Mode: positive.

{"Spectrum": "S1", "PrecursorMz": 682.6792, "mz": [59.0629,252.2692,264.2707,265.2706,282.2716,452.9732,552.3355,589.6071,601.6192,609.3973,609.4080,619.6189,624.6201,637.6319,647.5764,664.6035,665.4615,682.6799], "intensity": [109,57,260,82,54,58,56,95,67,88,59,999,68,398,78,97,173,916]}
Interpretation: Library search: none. Tentative formulas, best first: C47H88NO+ (44% of fragment height). Observed at 8.7 min.

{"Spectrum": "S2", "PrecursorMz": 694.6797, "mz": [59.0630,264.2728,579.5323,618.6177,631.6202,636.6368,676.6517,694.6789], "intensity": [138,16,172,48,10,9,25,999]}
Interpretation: Likely inorganic or metal-containing ion. Observed at 8.7 min.

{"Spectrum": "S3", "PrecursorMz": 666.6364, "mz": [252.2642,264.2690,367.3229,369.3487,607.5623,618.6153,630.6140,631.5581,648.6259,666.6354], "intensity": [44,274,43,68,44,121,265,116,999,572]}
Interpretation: Tentatively the lipid Cer 42:1;O3 (C42H83NO4, [M+H]+). The call may need more than this one scan. Observed at 8.8 min.
Peaks: 264.2690 C18H34N+ | 367.3229 C23H43O3+ | 618.6153 C41H80NO2+ | 648.6259 C42H82NO3+ | 666.6354 precursor

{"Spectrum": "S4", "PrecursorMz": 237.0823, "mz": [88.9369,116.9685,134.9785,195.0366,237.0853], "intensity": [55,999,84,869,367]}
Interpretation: Reads as calcium adduct ion (CaC8H21O3S+). Observed at 8.9 min.

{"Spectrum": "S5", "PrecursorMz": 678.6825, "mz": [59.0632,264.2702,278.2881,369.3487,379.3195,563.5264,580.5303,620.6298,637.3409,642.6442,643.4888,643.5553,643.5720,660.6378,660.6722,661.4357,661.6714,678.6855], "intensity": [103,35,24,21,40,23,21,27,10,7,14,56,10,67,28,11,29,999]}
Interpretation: Likely inorganic or metal-containing ion. This scan alone may not settle the call. Observed at 8.9 min.

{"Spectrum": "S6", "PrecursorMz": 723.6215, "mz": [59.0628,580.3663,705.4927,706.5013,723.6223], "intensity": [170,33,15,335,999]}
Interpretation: Best ion formula, uncertain: C43H83N2O6+. This ion alone may not settle the call. Observed at 8.9 min.

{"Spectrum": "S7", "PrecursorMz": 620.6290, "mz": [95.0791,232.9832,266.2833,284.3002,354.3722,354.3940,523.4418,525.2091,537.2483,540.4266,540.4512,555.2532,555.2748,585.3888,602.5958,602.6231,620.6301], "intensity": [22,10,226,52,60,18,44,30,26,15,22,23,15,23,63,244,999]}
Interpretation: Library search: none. Tentative formulas, best first: C41H82NO2+ (35% of fragment height). Mass differences fit H2O to 602.6231. Observed at 8.9 min.

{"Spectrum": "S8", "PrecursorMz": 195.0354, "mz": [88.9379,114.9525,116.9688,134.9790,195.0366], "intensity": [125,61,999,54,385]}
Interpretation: Likely inorganic or metal-containing ion. Observed at 9.0 min.

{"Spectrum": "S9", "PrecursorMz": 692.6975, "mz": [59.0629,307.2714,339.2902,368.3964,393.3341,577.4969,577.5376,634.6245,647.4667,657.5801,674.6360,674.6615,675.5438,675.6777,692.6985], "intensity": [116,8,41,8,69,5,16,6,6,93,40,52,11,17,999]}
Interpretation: Best ion formula, uncertain: C44H90N3O2+. This ion alone may not settle the call. Observed at 9.0 min.

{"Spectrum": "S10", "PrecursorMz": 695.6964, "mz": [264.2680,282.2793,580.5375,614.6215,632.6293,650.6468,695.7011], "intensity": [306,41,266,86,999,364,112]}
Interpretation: Best ion formula, uncertain: C44H91N2O3+. Observed at 9.0 min.

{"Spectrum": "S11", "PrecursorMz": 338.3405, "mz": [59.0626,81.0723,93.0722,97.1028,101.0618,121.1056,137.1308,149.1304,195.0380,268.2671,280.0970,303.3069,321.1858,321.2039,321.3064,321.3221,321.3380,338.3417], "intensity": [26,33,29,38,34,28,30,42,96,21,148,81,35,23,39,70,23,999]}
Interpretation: Best ion formula, uncertain: C22H44NO+. Observed at 9.2 min.

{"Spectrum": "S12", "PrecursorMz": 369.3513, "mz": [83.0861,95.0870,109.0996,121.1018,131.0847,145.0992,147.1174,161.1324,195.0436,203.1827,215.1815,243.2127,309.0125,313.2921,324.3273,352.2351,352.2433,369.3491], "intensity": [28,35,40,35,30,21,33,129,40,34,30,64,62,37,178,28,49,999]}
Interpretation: Best ion formula, uncertain: C27H45+. Observed at 9.2 min.

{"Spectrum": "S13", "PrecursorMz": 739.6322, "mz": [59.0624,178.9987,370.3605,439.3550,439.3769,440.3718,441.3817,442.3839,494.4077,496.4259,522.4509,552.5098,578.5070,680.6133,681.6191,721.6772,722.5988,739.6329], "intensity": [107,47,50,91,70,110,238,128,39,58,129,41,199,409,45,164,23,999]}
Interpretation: Best ion formula, uncertain: C47H83N2O4+. This ion alone may not settle the call. Observed at 9.3 min.
Peaks: 370.3605 C27H46+• | 439.3769 C27H51O4+ | 440.3718 C26H50NO4+ | 442.3839 C30H50O2+• | 522.4509 C32H60NO4+ | 578.5070 C40H66O2+• | 680.6133 C46H80O3+• | 739.6329 precursor

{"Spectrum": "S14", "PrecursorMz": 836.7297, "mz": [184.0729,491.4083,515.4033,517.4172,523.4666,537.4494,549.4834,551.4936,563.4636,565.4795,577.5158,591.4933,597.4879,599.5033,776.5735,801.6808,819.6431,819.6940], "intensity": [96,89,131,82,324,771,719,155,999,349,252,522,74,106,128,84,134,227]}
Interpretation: Ion formula C51H98NO7+; adduct and structure open. This scan alone may not settle the call. Observed at 9.3 min.

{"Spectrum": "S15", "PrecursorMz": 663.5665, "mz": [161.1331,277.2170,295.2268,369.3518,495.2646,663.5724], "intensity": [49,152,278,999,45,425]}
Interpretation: C45H75O3+; most likely C45H74O3 as [M+H]+. No structure assigned. Likely class: Steroids and steroid derivatives. Observed at 9.5 min.
Structure candidates for C45H74O3 [M+H]+, most likely first: CCCCCc1oc(CCCCCCC(=O)OC2CCC3(C)C(=CCC4C3CCC3(C)C(C(C)CCCC(C)C)CCC43)C2)c(C)c1C: 0.14 | none of these: 0.86
Peaks: 161.1331 C12H17+ | 277.2170 C18H29O2+ | 295.2268 C18H31O3+ | 369.3518 C27H45+ | 663.5724 precursor

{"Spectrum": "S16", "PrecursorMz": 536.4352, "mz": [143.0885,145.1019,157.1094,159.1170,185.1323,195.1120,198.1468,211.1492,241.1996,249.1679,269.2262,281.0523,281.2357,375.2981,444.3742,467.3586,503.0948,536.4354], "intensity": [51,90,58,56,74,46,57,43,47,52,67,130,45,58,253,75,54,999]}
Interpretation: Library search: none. No confident formula. Low-mass fragments fit 159.1170 C12H15+, 145.1019 C11H13+. Observed at 9.5 min.

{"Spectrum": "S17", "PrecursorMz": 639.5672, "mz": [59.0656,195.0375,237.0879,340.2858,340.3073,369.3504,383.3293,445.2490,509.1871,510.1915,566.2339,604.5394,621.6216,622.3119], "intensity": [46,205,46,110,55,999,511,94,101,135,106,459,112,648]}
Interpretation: Best ion formula, uncertain: C43H75O3+. This ion alone may not settle the call. Observed at 9.5 min.

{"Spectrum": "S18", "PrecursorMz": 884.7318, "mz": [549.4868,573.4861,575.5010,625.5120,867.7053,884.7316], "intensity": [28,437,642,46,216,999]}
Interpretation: Best ion formula, uncertain: C55H98NO7+. Observed at 9.6 min.
Peaks: 549.4868 C35H65O4+ | 573.4861 C37H65O4+ | 575.5010 C37H67O4+ | 867.7053 C55H95O7+ | 884.7316 precursor

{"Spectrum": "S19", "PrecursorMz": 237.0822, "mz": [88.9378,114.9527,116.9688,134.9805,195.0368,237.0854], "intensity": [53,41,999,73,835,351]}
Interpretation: Reads as calcium adduct ion (CaC8H21O3S+). Observed at 9.6 min.

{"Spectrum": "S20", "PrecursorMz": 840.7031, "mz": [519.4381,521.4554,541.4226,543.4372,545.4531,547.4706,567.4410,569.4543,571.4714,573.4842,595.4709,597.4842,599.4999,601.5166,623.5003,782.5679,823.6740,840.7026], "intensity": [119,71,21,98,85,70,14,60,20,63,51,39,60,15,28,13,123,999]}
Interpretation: Ion formula C53H94NO6+; adduct and structure open. Likely class: Glycerolipids. Observed at 9.7 min.
Peaks: 519.4381 C33H59O4+ | 521.4554 C33H61O4+ | 541.4226 C35H57O4+ | 547.4706 C35H63O4+ | 567.4410 C37H59O4+ | 569.4543 C37H61O4+ | 571.4714 C37H63O4+ | 595.4709 C39H63O4+ | 599.4999 C39H67O4+ | 601.5166 C39H69O4+ | 623.5003 C41H67O4+ | 840.7026 precursor

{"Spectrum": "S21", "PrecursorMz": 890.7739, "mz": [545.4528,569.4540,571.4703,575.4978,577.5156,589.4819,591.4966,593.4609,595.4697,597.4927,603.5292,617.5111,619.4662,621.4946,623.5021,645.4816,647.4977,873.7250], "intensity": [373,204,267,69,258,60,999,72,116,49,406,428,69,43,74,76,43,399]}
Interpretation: Ion formula C55H104NO7+; adduct and structure open. This scan alone may not settle the call. Observed at 9.7 min.

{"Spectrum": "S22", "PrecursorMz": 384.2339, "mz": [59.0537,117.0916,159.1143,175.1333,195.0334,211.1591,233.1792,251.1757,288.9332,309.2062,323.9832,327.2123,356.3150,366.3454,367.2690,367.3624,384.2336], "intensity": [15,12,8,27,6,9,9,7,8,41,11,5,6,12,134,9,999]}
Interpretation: Ion formula C18H35NNaO6+; adduct and structure open. This ion alone may not settle the call. Observed at 9.7 min.

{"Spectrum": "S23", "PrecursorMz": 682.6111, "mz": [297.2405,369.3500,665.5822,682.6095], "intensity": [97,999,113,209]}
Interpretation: Best ion formula, uncertain: C45H80NO3+. This ion alone may not settle the call. Observed at 9.7 min.
Peaks: 369.3500 C27H45+ | 682.6095 precursor

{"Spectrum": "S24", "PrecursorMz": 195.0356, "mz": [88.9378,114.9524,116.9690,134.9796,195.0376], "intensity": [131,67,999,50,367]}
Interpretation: Likely inorganic or metal-containing ion. Observed at 9.7 min.

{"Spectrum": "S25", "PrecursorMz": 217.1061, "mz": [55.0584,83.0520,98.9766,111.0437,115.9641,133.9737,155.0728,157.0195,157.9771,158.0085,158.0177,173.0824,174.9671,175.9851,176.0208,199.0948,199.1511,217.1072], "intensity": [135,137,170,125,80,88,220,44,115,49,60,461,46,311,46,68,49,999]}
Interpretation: Best ion formula, uncertain: C10H17O5+. The call may need more than this one scan. Observed at 9.7 min.

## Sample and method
Method: positive mode
Run type: pooled QC
Data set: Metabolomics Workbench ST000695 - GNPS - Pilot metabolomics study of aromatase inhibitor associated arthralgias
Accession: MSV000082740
